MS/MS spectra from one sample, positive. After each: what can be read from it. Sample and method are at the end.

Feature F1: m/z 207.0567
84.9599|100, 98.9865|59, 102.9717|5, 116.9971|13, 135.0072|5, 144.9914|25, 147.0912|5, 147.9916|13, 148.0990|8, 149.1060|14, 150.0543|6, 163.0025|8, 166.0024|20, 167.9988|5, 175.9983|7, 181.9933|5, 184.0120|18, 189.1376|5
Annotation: Likely calcium adduct ion: CaC9H13NO2+. Estimated probability 0.69. Retention 0.3 min.

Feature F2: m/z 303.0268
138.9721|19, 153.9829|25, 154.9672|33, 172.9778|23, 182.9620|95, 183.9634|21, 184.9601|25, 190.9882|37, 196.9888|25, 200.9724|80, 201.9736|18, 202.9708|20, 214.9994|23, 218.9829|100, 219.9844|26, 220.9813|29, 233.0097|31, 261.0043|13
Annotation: Reads as inorganic or metal-containing ion. Estimated probability 0.80. Retention 0.3 min.

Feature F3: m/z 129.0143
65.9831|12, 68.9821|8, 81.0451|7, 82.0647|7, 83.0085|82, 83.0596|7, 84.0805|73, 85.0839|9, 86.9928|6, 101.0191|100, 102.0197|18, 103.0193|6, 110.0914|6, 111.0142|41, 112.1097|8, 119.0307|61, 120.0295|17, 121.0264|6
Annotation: Likely magnesium adduct ion: MgC2H5N2O3+. Estimated probability 0.72. Retention 0.3 min.

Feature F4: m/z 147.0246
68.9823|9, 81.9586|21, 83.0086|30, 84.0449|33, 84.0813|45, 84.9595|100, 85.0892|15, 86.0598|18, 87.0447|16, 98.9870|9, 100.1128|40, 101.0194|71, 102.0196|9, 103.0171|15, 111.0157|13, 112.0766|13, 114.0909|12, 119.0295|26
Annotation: Neutral losses: CO to 119.0295, CH2O2 to 101.0194, CH2O2 + H2O to 83.0086. Fragments with one fitting formula: 87.0447 C4H7O2+, 84.0449 C4H6NO+. Formula: undetermined. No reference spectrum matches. Retention 0.3 min.

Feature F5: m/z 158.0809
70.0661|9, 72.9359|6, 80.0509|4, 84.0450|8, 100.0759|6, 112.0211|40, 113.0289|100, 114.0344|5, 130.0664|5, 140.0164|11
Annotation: Fragments with one fitting formula: 84.0450 C4H6NO+, 70.0661 C4H8N+. Formula: undetermined. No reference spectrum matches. Retention 0.7 min.

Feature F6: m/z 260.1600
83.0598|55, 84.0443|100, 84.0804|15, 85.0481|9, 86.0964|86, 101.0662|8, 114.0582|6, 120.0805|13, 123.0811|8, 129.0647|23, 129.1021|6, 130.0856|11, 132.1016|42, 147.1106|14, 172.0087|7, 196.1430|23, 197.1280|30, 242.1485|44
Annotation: [M+H]+ of C11H21N3O4; a weak lead is Gln-Leu, CC(C)CC(NC(=O)C(N)CCC(N)=O)C(=O)O or something close to it. Class: Carboxylic acids and derivatives. Estimated probability 0.52. Retention 0.7 min.
Chance of each structure for C11H21N3O4 [M+H]+: Gln-Leu, CC(C)CC(NC(=O)C(N)CCC(N)=O)C(=O)O (52%) | Gln-Ile, CCC(C)C(NC(=O)C(N)CCC(N)=O)C(=O)O (5%) | none of these (43%)
Peak assignments: 83.0598 C4H7N2+ (C7H15NO4 lost) | 84.0443 C4H6NO+ (C7H16N2O3 lost) | 84.0804 C5H10N+ (C6H12N2O4 lost) | 86.0964 C5H12N+ (C6H10N2O4 lost) | 120.0805 C8H10N+ (C3H12N2O4 lost) | 123.0811 C8H11O+ (C3H11N3O3 lost) | 129.0647 C5H9N2O2+ (C6H13NO2 lost) | 129.1021 C6H13N2O+ (C5H9NO3 lost) | 130.0856 C6H12NO2+ (C5H10N2O2 lost) | 132.1016 C6H14NO2+ (C5H8N2O2 lost) | 196.1430 C10H18N3O+ (CH2O2 + H2O lost) | 197.1280 C10H17N2O2+ (CH5NO2 lost) | 242.1485 C11H20N3O3+ (H2O lost)

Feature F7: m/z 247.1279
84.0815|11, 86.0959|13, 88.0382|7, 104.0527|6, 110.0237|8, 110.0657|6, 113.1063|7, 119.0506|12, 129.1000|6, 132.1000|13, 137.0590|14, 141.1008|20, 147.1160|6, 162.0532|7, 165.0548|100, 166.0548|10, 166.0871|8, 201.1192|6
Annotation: Best ion formula, uncertain: C10H19N2O5+. This scan alone may not settle the call. Estimated probability 0.69. Retention 0.9 min.
Chance of each structure for C10H18N2O5 [M+H]+: aspartylleucine, CC(C)CC(NC(=O)C(N)CC(=O)O)C(=O)O (14%) | Asp-Ile, CCC(C)C(NC(=O)C(N)CC(=O)O)C(=O)O (5%) | 2-[(2-amino-3-carboxypropanoyl)amino]hexanoic acid, CCCCC(NC(=O)C(N)CC(=O)O)C(=O)O (3%) | Leu-Asp, CC(C)CC(N)C(=O)NC(CC(=O)O)C(=O)O (3%) | none of these (75%)
Peak assignments: 84.0815 C5H10N+ (C5H9NO5 lost) | 86.0959 C5H12N+ (C5H7NO5 lost) | 88.0382 C3H6NO2+ (C7H13NO3 lost) | 110.0237 C5H4NO2+ (C5H15NO3 lost) | 113.1063 C6H13N2+ (C4H6O5 lost) | 137.0590 C8H9O2+ (C2H10N2O3 lost) | 165.0548 C9H9O3+ (CH10N2O2 lost) | 166.0871 C9H12NO2+ (CH7NO3 lost)

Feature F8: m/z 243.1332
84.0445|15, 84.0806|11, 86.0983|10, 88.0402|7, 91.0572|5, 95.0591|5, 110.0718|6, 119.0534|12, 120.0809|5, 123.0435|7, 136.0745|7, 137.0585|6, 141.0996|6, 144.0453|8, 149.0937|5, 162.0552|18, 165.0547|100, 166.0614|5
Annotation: Best ion formula, uncertain: C11H19N2O4+. Estimated probability 0.74. Retention 0.9 min.
Peak assignments: 84.0445 C4H6NO+ (C7H13NO3 lost) | 84.0806 C5H10N+ (C6H9NO4 lost) | 88.0402 C3H6NO2+ (C8H13NO2 lost) | 95.0591 C5H7N2+ (C6H12O4 lost) | 120.0809 C8H10N+ (C3H9NO4 lost) | 123.0435 C7H7O2+ (C4H12N2O2 lost) | 136.0745 C8H10NO+ (C3H9NO3 lost) | 137.0585 C8H9O2+ (C3H10N2O2 lost) | 144.0453 C9H6NO+ (C2H13NO3 lost) | 162.0552 C9H8NO2+ (C2H11NO2 lost) | 165.0547 C9H9O3+ (C2H10N2O lost)

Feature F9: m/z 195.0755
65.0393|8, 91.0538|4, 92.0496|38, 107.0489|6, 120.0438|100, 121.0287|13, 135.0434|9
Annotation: Likely 4-Aminohippuric acid, Nc1ccc(C(=O)NCC(=O)O)cc1 (C9H10N2O3, [M+H]+). Class: Benzene and substituted derivatives. Estimated probability 0.82. Retention 0.9 min.
Chance of each structure for C9H10N2O3 [M+H]+: 4-Aminohippuric acid, Nc1ccc(C(=O)NCC(=O)O)cc1 (82%) | none of these (18%)
Peak assignments: 65.0393 C5H5+ (C4H6N2O3 lost) | 91.0538 C7H7+ (C2H4N2O3 lost) | 92.0496 C6H6N+ from *c1ccc(N)cc1 | 107.0489 C7H7O+ (C2H4N2O2 lost) | 120.0438 C7H6NO+ from *C(=O)c1ccc(N)cc1 | 121.0287 C7H5O2+ (C2H6N2O lost) | 135.0434 C8H7O2+ (CH4N2O lost)

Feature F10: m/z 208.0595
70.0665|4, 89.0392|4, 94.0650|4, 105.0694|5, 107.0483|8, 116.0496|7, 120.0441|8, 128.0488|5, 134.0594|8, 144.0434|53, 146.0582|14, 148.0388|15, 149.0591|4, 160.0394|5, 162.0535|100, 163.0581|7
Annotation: Likely formula C10H9NO4 ([M+H]+, ion C10H10NO4+). Retention 1.0 min.

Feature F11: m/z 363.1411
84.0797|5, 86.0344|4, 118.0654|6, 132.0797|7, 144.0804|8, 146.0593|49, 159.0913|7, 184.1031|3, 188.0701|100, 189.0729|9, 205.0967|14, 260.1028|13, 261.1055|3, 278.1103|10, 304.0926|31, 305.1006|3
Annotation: Fragments with one fitting formula: 159.0913 C10H11N2+, 144.0804 C10H10N+, 118.0654 C8H8N+. Candidate ion formulas, none certain: C15H19N6O5+ (score 0.11, explains 100%). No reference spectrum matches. Retention 1.3 min.

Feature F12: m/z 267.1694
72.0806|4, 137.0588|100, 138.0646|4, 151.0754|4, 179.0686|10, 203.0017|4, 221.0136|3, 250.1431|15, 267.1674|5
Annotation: Likely COc1cc(CCC(=O)NCCCCN)ccc1O (C14H22N2O3, [M+H]+). Class: Phenols. Estimated probability 0.73. Retention 1.7 min.
Chance of each structure for C14H22N2O3 [M+H]+: COc1cc(CCC(=O)NCCCCN)ccc1O (73%) | none of these (27%)
Peak assignments: 72.0806 C4H10N+ from *CCCCN | 137.0588 C8H9O2+ from *Cc1ccc(O)c(OC)c1 | 250.1431 C14H20NO3+ (NH3 lost) | 267.1674 precursor

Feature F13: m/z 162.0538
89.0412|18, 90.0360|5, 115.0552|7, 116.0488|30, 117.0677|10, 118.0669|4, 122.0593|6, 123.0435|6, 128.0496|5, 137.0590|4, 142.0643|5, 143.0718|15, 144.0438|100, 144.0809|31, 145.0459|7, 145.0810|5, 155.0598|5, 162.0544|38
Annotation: Likely formula C9H7NO2 ([M+H]+, ion C9H8NO2+). This scan alone may not settle the call. Estimated probability 0.91. Retention 1.7 min.
Chance of each structure for C9H7NO2 [M+H]+: 2,8-Quinolinediol, O=c1ccc2cccc(O)c2[nH]1 (7%) | quinoline-2,6-diol, Oc1ccc2nc(O)ccc2c1 (7%) | 2,4-Quinolinediol, Oc1cc(O)c2ccccc2n1 (5%) | 1,5-isoquinolinediol, O=c1[nH]ccc2c(O)cccc12 (5%) | 7-hydroxy-1H-quinolin-2-one, O=c1ccc2ccc(O)cc2[nH]1 (3%) | none of these (73%)
Peak assignments: 116.0488 C8H6N+ (CH2O2 lost) | 123.0435 C7H7O2+ (C2HN lost) | 144.0438 C9H6NO+ (H2O lost) | 162.0544 precursor

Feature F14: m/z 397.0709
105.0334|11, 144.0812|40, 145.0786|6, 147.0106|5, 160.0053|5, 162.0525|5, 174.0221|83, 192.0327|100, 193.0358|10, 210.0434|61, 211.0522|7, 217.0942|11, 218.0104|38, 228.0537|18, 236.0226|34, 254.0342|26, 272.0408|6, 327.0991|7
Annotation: Fragments with one fitting formula: 144.0812 C10H10N+. Candidate ion formulas, none certain: C16H17N2O8S+ (score 0.39, explains 97%). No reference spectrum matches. Retention 2.0 min.

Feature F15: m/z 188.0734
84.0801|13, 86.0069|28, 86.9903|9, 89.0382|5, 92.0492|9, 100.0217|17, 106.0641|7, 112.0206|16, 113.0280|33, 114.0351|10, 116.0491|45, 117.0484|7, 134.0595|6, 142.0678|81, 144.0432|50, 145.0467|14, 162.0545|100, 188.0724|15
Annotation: Likely formula C8H13NO2S ([M+H]+, ion C8H14NO2S+). Class: Carboxylic acids and derivatives. Estimated probability 0.85. Retention 2.2 min.
Chance of each structure for C8H13NO2S [M+H]+: 2-butan-2-yl-4,5-dihydro-1,3-thiazole-4-carboxylic acid, CCC(C)C1=NC(C(=O)O)CS1 (45%) | CCCCC1=NC(C(=O)O)CS1 (in silico) (5%) | CCC1(C)C=NC(C(=O)O)CS1 (in silico) (3%) | none of these (47%)
Peak assignments: 84.0801 C5H10N+ (C3H4O2S lost) | 86.0069 C3H4NS+ (C5H10O2 lost) | 86.9903 C3H3OS+ (C5H11NO lost) | 89.0382 C7H5+ (CH9NO2S lost) | 92.0492 C6H6N+ (C2H8O2S lost) | 100.0217 C4H6NS+ (C4H8O2 lost) | 106.0641 C7H8N+ (CH6O2S lost) | 112.0206 C5H6NS+ (C3H8O2 lost) | 116.0491 C8H6N+ (H8O2S lost) | 134.0595 C8H8NO+ (H6OS lost) | 142.0678 C7H12NS+ (CH2O2 lost) | 188.0724 precursor

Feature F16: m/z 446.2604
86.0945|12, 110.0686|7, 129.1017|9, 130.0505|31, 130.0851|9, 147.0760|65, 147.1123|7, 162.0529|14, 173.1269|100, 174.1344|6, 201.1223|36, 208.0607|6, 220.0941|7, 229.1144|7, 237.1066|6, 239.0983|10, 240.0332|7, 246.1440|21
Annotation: Likely formula C19H35N5O7 ([M+H]+, ion C19H36N5O7+). This scan alone may not settle the call. Estimated probability 0.86. Retention 2.4 min.
Peak assignments: 129.1017 C6H13N2O+ | 130.0505 C5H8NO3+ | 147.0760 C5H11N2O3+ | 147.1123 C6H15N2O2+ | 174.1344 C6H16N5O+ | 201.1223 C9H17N2O3+ | 229.1144 C5H17N4O6+ | 239.0983 C6H15N4O6+ | 246.1440 C10H20N3O4+

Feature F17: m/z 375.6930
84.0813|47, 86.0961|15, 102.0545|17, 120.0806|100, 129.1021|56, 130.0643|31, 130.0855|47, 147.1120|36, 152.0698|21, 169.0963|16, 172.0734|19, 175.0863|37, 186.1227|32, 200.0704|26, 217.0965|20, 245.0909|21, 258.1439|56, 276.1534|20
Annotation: Fragments with one fitting formula: 147.1120 C6H15N2O2+, 120.0806 C8H10N+, 102.0545 C4H8NO2+, 86.0961 C5H12N+, 84.0813 C5H10N+. Formula: undetermined. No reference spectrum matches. Retention 2.7 min.

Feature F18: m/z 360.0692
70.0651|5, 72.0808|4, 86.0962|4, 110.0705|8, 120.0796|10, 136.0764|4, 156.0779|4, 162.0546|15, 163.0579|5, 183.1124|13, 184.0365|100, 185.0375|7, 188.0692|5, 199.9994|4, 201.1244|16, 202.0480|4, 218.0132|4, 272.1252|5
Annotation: Likely formula C15H15NO8 ([M+Na]+, ion C15H15NNaO8+). Another ion of the same compound would help confirm this. Estimated probability 0.72. Retention 2.7 min.
Peak assignments: 70.0651 C4H8N+ | 120.0796 C8H10N+ | 162.0546 C9H8NO2+ (C6H7NaO6 lost) | 184.0365 C9H7NNaO2+ (C6H8O6 lost) | 202.0480 C9H9NNaO3+ (C6H6O5 lost)

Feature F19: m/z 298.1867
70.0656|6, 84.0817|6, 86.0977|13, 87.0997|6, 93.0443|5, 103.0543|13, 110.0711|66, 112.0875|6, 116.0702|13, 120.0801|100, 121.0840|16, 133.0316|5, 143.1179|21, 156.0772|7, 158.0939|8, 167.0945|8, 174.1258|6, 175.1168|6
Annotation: Fragments with one fitting formula: 93.0443 C5H5N2+, 84.0817 C5H10N+, 70.0656 C4H8N+. Formula: undetermined. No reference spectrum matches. Retention 2.8 min.

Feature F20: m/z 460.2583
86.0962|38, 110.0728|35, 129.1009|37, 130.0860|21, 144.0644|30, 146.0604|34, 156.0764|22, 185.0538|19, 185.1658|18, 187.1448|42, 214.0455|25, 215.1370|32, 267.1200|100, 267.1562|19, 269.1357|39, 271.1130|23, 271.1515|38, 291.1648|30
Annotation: Fragments with one fitting formula: 86.0962 C5H12N+. Formula: undetermined. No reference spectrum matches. Retention 2.8 min.

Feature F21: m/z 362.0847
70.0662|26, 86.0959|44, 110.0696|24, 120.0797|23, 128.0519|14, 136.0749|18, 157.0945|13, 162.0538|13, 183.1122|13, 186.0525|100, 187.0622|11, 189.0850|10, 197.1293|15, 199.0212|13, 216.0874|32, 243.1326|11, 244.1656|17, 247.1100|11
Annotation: Likely formula C15H17NO8 ([M+Na]+, ion C15H17NNaO8+). Another ion of the same compound would help confirm this. Estimated probability 0.76. Retention 2.9 min.
Peak assignments: 70.0662 C4H8N+ | 86.0959 C5H12N+ | 120.0797 C8H10N+ | 136.0749 C8H10NO+ | 162.0538 C9H8NO2+ | 186.0525 C9H9NNaO2+ (C6H8O6 lost) | 187.0622 C11H9NO2+• | 199.0212 C6H8NaO6+ (C9H9NO2 lost) | 216.0874 C9H14NO5+ (C6H3NaO3 lost)

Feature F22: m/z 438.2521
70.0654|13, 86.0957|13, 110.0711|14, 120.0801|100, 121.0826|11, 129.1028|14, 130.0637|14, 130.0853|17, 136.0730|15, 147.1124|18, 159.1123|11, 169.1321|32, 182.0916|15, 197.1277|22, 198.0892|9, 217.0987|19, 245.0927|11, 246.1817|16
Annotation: Fragments with one fitting formula: 147.1124 C6H15N2O2+, 129.1028 C6H13N2O+, 86.0957 C5H12N+, 70.0654 C4H8N+. Formula: undetermined. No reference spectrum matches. Retention 3.0 min.

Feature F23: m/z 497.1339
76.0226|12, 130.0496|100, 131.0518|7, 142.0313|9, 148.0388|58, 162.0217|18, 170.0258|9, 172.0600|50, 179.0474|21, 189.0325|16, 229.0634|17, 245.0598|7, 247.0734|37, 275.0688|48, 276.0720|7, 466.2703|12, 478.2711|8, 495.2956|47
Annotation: Best ion formula, uncertain: C20H25N4O9S+. Estimated probability 0.69. Retention 3.1 min.
Chance of each structure for C20H24N4O9S [M+H]+: CC(=O)NC(CCC(=O)NC(CSC(=O)c1ccccc1NC=O)C(=O)NCC(=O)O)C(=O)O (in silico) (15%) | none of these (85%)
Peak assignments: 76.0226 C2H6NS+ | 130.0496 C5H8NO3+ | 142.0313 C6H8NOS+ | 148.0388 C8H6NO2+ | 162.0217 C5H8NO3S+ | 172.0600 C7H10NO4+ | 179.0474 C5H11N2O3S+

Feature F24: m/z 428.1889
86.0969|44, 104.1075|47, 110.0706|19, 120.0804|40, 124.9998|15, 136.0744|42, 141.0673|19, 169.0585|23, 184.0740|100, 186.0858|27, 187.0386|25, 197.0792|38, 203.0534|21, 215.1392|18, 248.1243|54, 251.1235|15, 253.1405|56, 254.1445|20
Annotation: Neutral losses: C6H12O6 to 248.1243. Fragments with one fitting formula: 120.0804 C8H10N+, 104.1075 C5H14NO+, 86.0969 C5H12N+. Formula: undetermined. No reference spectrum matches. Retention 3.2 min.

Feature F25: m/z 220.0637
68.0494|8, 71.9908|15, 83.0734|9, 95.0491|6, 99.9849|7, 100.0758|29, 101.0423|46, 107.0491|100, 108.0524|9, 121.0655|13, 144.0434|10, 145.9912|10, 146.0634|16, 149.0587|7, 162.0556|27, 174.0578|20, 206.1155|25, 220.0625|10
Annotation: Likely formula C8H13NO4S ([M+H]+, ion C8H14NO4S+). Estimated probability 0.78. Retention 3.3 min.
Peak assignments: 68.0494 C4H6N+ (C4H8O4S lost) | 71.9908 C2H2NS+ (C6H12O4 lost) | 95.0491 C6H7O+ (C2H7NO3S lost) | 99.9849 C3H2NOS+ (C5H12O3 lost) | 100.0758 C5H10NO+ (C3H4O3S lost) | 101.0423 C5H9S+ (C3H5NO4 lost) | 107.0491 C7H7O+ (CH7NO3S lost) | 121.0655 C8H9O+ (H5NO3S lost) | 145.9912 C4H4NO3S+ (C4H10O lost) | 146.0634 C6H12NOS+ (C2H2O3 lost) | 174.0578 C7H12NO2S+ (CH2O2 lost) | 220.0625 precursor

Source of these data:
Source: Mus musculus
Instrument: maXis
Preparation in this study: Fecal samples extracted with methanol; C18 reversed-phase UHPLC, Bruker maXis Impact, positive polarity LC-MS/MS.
Material: feces
Method: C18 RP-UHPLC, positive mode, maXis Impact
Extract: methanol
Dataset: SEED Mouse Fecal
Keywords: mouse, fecal, SEED
